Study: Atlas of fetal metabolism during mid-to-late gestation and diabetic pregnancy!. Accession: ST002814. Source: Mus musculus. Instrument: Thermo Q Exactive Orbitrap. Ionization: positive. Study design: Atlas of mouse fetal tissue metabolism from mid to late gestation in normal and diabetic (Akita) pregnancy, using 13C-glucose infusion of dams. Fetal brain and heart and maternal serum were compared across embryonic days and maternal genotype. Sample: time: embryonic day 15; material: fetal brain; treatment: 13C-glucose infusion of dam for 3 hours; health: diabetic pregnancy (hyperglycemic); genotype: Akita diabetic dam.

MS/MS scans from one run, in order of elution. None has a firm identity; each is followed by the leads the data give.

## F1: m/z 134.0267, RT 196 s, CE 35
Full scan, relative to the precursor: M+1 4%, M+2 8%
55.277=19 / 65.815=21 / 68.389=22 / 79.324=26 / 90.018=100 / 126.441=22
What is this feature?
Ion formula probably C4H8NO2S+. A better scan would help confirm this. Much of the strong signal is not assigned to this ion.

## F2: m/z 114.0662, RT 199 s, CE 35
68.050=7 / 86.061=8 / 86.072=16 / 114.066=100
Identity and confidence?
Composition C4H8N3O+; not identified further. The spectrum may be mixed.
Structure candidates, most likely first: Creatine, CN(CC(=O)O)C(=N)N as [M+H-H2O]+: 0.30; Creatinine, CN1CC(=O)NC1=N as [M+H]+: 0.05; something else: 0.65

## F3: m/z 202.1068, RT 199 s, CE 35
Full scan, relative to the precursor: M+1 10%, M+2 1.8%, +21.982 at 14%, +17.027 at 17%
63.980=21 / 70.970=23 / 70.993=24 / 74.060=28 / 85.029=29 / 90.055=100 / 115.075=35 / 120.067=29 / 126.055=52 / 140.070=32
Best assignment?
Ion formula probably C9H16NO4+. Class: Carboxylic acids and derivatives.
Structure candidates for C9H15NO4 [M+H]+, most likely first: 2-(cyclobutanecarbonylamino)-3-hydroxybutanoic acid, CC(O)C(NC(=O)C1CCC1)C(=O)O: 0.24; 3-hydroxy-2-(pent-4-enoylamino)butanoic acid, C=CCCC(=O)NC(C(=O)O)C(C)O: 0.08; 3-hydroxy-2-(3-methylbut-2-enoylamino)butanoic acid, CC(C)=CC(=O)NC(C(=O)O)C(C)O: 0.07; something else: 0.61
